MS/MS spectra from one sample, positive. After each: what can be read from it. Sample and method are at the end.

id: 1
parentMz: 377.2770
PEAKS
107.087 = 2131 <C8H11+>
121.102 = 3005 <C9H13+>
131.086 = 2189 <C10H11+>
133.102 = 2542 <C10H13+>
135.117 = 2021 <C10H15+>
145.101 = 3254 <C11H13+>
147.118 = 2922 <C11H15+>
159.118 = 3604 <C12H15+>
171.117 = 3076 <C13H15+>
173.133 = 2620 <C13H17+>
185.133 = 1984 <C14H17+>
199.148 = 2268 <C15H19+>
213.164 = 2137 <C16H21+>
233.154 = 3555 <C15H21O2+>
323.238 = 2019
341.248 = 10000
342.248 = 4133
359.266 = 2954 <C22H35N2O2+ loss of H2O>
//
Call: Ion formula probably C22H37N2O3+. This scan alone may not settle the call. Retention time: 281 s.

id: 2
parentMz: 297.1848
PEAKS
109.102 = 856 <C8H13+>
117.070 = 948 <C9H9+>
131.086 = 1833 <C10H11+>
141.069 = 1028 <C11H9+>
155.085 = 1434 <C12H11+>
157.102 = 988 <C12H13+>
167.085 = 3030 <C13H11+>
171.117 = 984 <C13H15+>
173.133 = 2079 <C13H17+>
179.086 = 978 <C14H11+>
180.093 = 1368
181.102 = 1864 <C14H13+>
194.110 = 2162
195.118 = 1104 <C15H15+>
197.132 = 1566 <C15H17+>
209.132 = 10000 <C16H17+ loss of C4H8O2>
210.135 = 1150
251.181 = 3386 <C19H23+ loss of CH2O2>
//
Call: Tentatively CC(C)c1ccc2c(c1)CCC1C3=C(CCC21C)C(=O)OC3 or a related isomer (C20H24O2, [M+H]+). Retention time: 292 s.
Candidates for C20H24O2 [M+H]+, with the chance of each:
0.44 CC(C)c1ccc2c(c1)CCC1C3=C(CCC21C)C(=O)OC3
0.56 something else

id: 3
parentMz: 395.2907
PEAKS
147.081 = 4800 <C10H11O+>
151.075 = 3555 <C9H11O2+>
157.102 = 2727 <C12H13+>
161.097 = 3557 <C11H13O+>
163.075 = 4734 <C10H11O2+>
175.076 = 4106 <C11H11O2+>
175.112 = 4316 <C12H15O+>
203.107 = 2856 <C13H15O2+>
227.180 = 3486
245.190 = 5166 <C17H25O+>
255.174 = 3162
272.128 = 9111
273.184 = 4109 <C13H25N2O4+>
330.243 = 10000 <C21H32NO2+ loss of CH7NO2>
359.269 = 8408 <C22H35N2O2+ loss of 2 H2O>
360.258 = 3669 <C22H34NO3+ loss of H2O + NH3>
377.278 = 6396 <C22H37N2O3+ loss of H2O>
379.295 = 3328
//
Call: Likely formula C22H38N2O4 ([M+H]+, ion C22H39N2O4+). This scan alone may not settle the call. Retention time: 292 s.

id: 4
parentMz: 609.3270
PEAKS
148.076 = 3555 <C9H10NO+>
149.079 = 541
150.092 = 1165 <C9H12NO+>
166.086 = 10000 <C9H12NO2+>
167.089 = 1092
168.102 = 3396 <C9H14NO2+>
180.102 = 4578 <C10H14NO2+>
181.105 = 860
273.160 = 2334 <C16H21N2O2+>
275.177 = 1098
287.139 = 840 <C16H19N2O3+>
291.170 = 2905
292.173 = 645
293.186 = 2705 <C16H25N2O3+>
294.190 = 535
303.171 = 1660 <C17H23N2O3+>
305.150 = 1089 <C16H21N2O4+>
482.229 = 485
//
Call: Likely formula C33H44N4O7 ([M+H]+, ion C33H45N4O7+). Likely class: Tetrapyrroles and derivatives. Retention time: 293 s.
Candidates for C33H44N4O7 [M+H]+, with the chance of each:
0.10 CCC1=C(C)C(Cc2[nH]c(Cc3[nH]c(CC4NC(=O)C(C)=C4CCO)c(C)c3CCC(=O)O)c(CCC(=O)O)c2C)NC1=O
0.90 something else

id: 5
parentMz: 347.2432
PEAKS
81.071 = 1881 <C6H9+>
93.071 = 2542 <C7H9+>
95.086 = 3750 <C7H11+>
107.085 = 2600 <C8H11+>
109.101 = 3098 <C8H13+>
119.086 = 2888 <C9H11+>
121.102 = 4307 <C9H13+>
131.085 = 1796 <C10H11+>
133.102 = 2751 <C10H13+>
135.117 = 1686 <C10H15+>
145.101 = 1659 <C11H13+>
147.117 = 2908 <C11H15+>
159.118 = 2173 <C12H15+>
216.049 = 1509
247.206 = 2314 <C17H27O+>
265.217 = 2057 <C17H29O2+ loss of CH6O4>
275.200 = 6216 <C18H27O2+ loss of H8O4>
293.211 = 10000 <C18H29O3+ loss of 3 H2O>
//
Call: Likely formula C18H34O6 ([M+H]+, ion C18H35O6+). Likely class: Fatty Acyls. Retention time: 282 s.
Candidates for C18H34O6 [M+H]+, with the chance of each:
0.30 Phloionic acid, O=C(O)CCCCCCCC(O)C(O)CCCCCCCC(=O)O
0.70 something else

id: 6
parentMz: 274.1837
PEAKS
71.050 = 796 <C4H7O+>
79.055 = 1139 <C6H7+>
81.071 = 7070 <C6H9+>
91.055 = 1172 <C7H7+>
93.069 = 1215 <C7H9+>
95.086 = 9409 <C7H11+>
105.070 = 1868 <C8H9+>
107.086 = 939 <C8H11+>
109.102 = 834 <C8H13+>
119.086 = 4551 <C9H11+>
121.101 = 1210 <C9H13+>
131.086 = 844 <C10H11+>
133.103 = 2834 <C10H13+>
135.119 = 4507 <C10H15+>
137.096 = 1600 <C9H13O+>
137.133 = 10000 <C10H17+>
161.132 = 7896 <C12H17+>
179.143 = 2449 <C12H19O+ loss of C2H9NOS>
//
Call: Ion formula probably C14H28NO2S+. Retention time: 293 s.

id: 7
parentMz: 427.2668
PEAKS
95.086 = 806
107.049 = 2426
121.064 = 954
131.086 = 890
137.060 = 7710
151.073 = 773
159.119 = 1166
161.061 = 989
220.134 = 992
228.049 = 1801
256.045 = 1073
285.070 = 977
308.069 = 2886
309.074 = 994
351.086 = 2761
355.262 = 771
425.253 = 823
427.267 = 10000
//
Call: Low-mass fragments fit 95.086 C7H11+. Retention time: 285 s.

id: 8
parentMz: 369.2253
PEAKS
105.071 = 2402 <C8H9+>
107.086 = 1713 <C8H11+>
119.086 = 2200 <C9H11+>
121.102 = 2280 <C9H13+>
133.101 = 2332 <C10H13+>
145.101 = 2710 <C11H13+>
147.117 = 3831 <C11H15+>
157.101 = 2722 <C12H13+>
159.118 = 5059 <C12H15+>
161.133 = 2896 <C12H17+>
171.116 = 2026 <C13H15+>
173.133 = 1940 <C13H17+>
185.133 = 2212 <C14H17+>
187.148 = 2418 <C14H19+>
199.147 = 2391 <C15H19+>
213.164 = 3708
355.264 = 10000
369.225 = 6396 <C20H33O6+ (precursor)>
//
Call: Ion formula probably C20H33O6+. This ion alone may not settle the call. Retention time: 282 s.

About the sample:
Organism: Mus musculus
Instrument: maXis
Preparation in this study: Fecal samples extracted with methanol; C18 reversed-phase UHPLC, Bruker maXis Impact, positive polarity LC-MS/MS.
Sample: extract: methanol; material: feces; method: C18 RP-UHPLC, positive mode, maXis Impact
Data set: SEED Mouse Fecal
Accession: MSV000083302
